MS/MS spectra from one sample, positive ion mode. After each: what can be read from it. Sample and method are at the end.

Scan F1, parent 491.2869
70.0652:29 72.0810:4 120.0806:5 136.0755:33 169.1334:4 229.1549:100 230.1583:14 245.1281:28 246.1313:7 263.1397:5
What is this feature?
Tentatively tyrosyl-l-valyl-l-prolyl-l-leucine, CC(C)CC(NC(=O)C1CCCN1C(=O)C(NC(=O)C(N)Cc1ccc(O)cc1)C(C)C)C(=O)O or a related isomer (C25H38N4O6, [M+H]+). Estimated probability 0.52. Observed at 4.9 min.
Ranked candidates for C25H38N4O6 [M+H]+: 38% tyrosyl-l-valyl-l-prolyl-l-leucine, CC(C)CC(NC(=O)C1CCCN1C(=O)C(NC(=O)C(N)Cc1ccc(O)cc1)C(C)C)C(=O)O; 4% CCC(C)C(NC(=O)C1CCCN1C(=O)C(NC(=O)C(N)Cc1ccc(O)cc1)C(C)C)C(=O)O (in silico); 58% other
Peak assignments: 70.0652 = C4H8N+; 72.0810 = C4H10N+; 120.0806 = C8H10N+; 136.0755 = C8H10NO+; 169.1334 = C9H17N2O+; 229.1549 = C11H21N2O3+; 245.1281 = C14H17N2O2+; 263.1397 = C14H19N2O3+

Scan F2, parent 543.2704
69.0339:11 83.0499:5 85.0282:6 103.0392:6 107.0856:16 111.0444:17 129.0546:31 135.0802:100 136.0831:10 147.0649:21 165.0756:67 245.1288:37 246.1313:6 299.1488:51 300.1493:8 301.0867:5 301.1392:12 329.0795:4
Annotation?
Low-mass fragments fit 111.0444 C6H7O2+, 107.0856 C8H11+, 103.0392 C4H7O3+, 85.0282 C4H5O2+, 69.0339 C4H5O+. Formula candidates: C29H39N2O8+ (91% of fragment height). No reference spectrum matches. Observed at 4.7 min.

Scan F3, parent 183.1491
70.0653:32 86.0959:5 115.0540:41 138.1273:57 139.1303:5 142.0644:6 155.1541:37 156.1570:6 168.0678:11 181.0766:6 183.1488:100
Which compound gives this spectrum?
Tentative composition C10H19N2O+. Estimated probability 0.78. Observed at 3.8 min.
Peak assignments: 70.0653 = C4H8N+; 86.0959 = C5H12N+; 138.1273 = C9H16N+; 155.1541 = C9H19N2+; 183.1488 = C10H19N2O+ precursor

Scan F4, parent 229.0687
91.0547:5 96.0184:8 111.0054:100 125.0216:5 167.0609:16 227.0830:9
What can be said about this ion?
Low-mass fragments fit 96.0184 C3H2N3O+, 91.0547 C7H7+. No formula scored well. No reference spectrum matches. Observed at 5.3 min.

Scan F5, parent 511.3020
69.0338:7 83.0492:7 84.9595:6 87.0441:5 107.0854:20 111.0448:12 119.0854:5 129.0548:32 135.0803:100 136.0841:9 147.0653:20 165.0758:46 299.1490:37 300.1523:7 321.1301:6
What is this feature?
Low-mass fragments fit 119.0854 C9H11+, 111.0448 C6H7O2+, 107.0854 C8H11+, 69.0338 C4H5O+. Formula candidates: C26H43N2O8+ (96% of fragment height). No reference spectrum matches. Observed at 5.0 min.

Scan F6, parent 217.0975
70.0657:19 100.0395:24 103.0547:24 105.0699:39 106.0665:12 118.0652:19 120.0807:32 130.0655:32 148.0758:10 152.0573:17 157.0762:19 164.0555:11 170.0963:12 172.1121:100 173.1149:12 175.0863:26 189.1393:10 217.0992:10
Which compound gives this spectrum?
Likely formula C12H12N2O2 ([M+H]+, ion C12H13N2O2+). Estimated probability 0.93. Observed at 4.7 min.
Ranked candidates for C12H12N2O2 [M+H]+: 41% N-Acetyl-beta-oxotryptamine, CC(=O)NCC(=O)c1c[nH]c2ccccc12; 59% other
Peak assignments: 70.0657 = C4H8N+; 100.0395 = C4H6NO2+; 103.0547 = C8H7+; 105.0699 = C8H9+; 118.0652 = C8H8N+; 120.0807 = C8H10N+; 130.0655 = C9H8N+; 148.0758 = C9H10NO+; 152.0573 = C7H8N2O2+•; 157.0762 = C10H9N2+; 175.0863 = C10H11N2O+; 217.0992 = C12H13N2O2+ precursor

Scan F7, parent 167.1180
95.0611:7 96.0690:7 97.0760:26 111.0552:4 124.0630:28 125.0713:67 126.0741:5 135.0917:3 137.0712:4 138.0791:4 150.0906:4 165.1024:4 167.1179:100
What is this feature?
Likely 3-Isobutyl-2-methoxypyrazine, COc1nccnc1CC(C)C (C9H14N2O, [M+H]+). Likely class: Diazines. Estimated probability 0.71. Observed at 4.5 min.
Ranked candidates for C9H14N2O [M+H]+: 71% 3-Isobutyl-2-methoxypyrazine, COc1nccnc1CC(C)C; 4% 5-methyl-3-(2-methylpropyl)-1H-pyrazin-2-one, Cc1c[nH]c(=O)c(CC(C)C)n1; 25% other
Peak assignments: 95.0611 = C5H7N2+; 97.0760 = C5H9N2+; 111.0552 = C5H7N2O+ (*c1nccnc1OC); 124.0630 = C6H8N2O+•; 125.0713 = C6H9N2O+; 135.0917 = C8H11N2+; 137.0712 = C7H9N2O+; 150.0906 = C9H12NO+; 167.1179 = C9H15N2O+ precursor

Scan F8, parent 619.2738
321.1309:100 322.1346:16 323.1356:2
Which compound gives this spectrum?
Tentative composition C30H44NaO12+. This scan alone may not settle the call. Estimated probability 0.89. Observed at 5.3 min.

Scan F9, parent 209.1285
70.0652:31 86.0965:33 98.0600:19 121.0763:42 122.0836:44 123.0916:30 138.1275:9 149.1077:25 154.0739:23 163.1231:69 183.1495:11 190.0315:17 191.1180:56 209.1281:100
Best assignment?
Tentative composition C11H17N2O2+. This scan alone may not settle the call. Estimated probability 0.89. Observed at 4.6 min.
Peak assignments: 70.0652 = C4H8N+; 86.0965 = C5H12N+; 98.0600 = C5H8NO+; 121.0763 = C7H9N2+; 122.0836 = C7H10N2+•; 123.0916 = C7H11N2+; 138.1275 = C9H16N+; 149.1077 = C9H13N2+; 154.0739 = C7H10N2O2+•; 163.1231 = C10H15N2+; 191.1180 = C11H15N2O+; 209.1281 = C11H17N2O2+ precursor

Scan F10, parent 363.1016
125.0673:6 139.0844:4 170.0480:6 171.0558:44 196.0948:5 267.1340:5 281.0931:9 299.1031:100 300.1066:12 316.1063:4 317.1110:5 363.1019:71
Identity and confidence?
Formula candidates: C17H19N2O5S+ (83% of fragment height). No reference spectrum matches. Observed at 1.9 min.

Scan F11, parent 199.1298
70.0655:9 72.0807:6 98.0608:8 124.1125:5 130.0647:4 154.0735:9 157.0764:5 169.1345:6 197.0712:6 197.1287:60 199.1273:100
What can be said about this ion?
No formula scored well. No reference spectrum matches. Observed at 4.1 min.

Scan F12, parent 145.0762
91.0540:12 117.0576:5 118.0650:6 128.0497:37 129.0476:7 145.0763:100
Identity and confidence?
[M+H]+ of C9H8N2; best candidate, uncertain: 4-Aminoquinoline, Nc1ccnc2ccccc12. Likely class: Quinolines and derivatives. Estimated probability 0.58. Observed at 3.9 min.
Ranked candidates for C9H8N2 [M+H]+: 58% 4-Aminoquinoline, Nc1ccnc2ccccc12; 15% 2-aminoquinoline, Nc1ccc2ccccc2n1; 27% other
Peak assignments: 91.0540 = C7H7+; 117.0576 = C8H7N+•; 118.0650 = C8H8N+; 128.0497 = C9H6N+; 145.0763 = C9H9N2+ precursor

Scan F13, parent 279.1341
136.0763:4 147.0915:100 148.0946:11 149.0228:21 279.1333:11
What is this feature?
Likely alpha-ribazole, Cc1cc2ncn(C3OC(CO)C(O)C3O)c2cc1C (C14H18N2O4, [M+H]+). Likely class: Nucleoside and nucleotide analogues. Estimated probability 0.80. Observed at 3.1 min.
Ranked candidates for C14H18N2O4 [M+H]+: 80% alpha-ribazole, Cc1cc2ncn(C3OC(CO)C(O)C3O)c2cc1C; 20% other
Peak assignments: 147.0915 = C9H11N2+ (*n1cnc2cc(C)c(C)cc21); 149.0228 = C8H5O3+; 279.1333 = C14H19N2O4+ precursor

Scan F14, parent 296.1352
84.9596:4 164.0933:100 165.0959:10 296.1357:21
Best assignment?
Tentatively n6-ethyladenosine, CCNc1ncnc2c1ncn2C1OC(CO)C(O)C1O or a related isomer (C12H17N5O4, [M+H]+). Estimated probability 0.52. Observed at 1.2 min.
Ranked candidates for C12H17N5O4 [M+H]+: 30% N6,N6-Dimethyladenosine, CN(C)c1ncnc2c1ncn2C1OC(CO)C(O)C1O; 3% n6-ethyladenosine, CCNc1ncnc2c1ncn2C1OC(CO)C(O)C1O; 67% other
Peak assignments: 164.0933 = C7H10N5+; 296.1357 = C12H18N5O4+ precursor

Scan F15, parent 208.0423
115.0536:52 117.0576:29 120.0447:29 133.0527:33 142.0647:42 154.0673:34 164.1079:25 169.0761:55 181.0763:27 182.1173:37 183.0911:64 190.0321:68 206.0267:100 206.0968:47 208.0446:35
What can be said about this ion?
Tentative composition C10H10NO2S+. Observed at 7.4 min.

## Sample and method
Species: Burkholderia
MS platform: impact
Extract: ethyl acetate
Strain: Burkholderia cenocepacia K56-2
Medium: LB
Time: 48 h
Study: Burkholderia trimethoprim LB
Tags: Burkholderia, Trimethoprim
MassIVE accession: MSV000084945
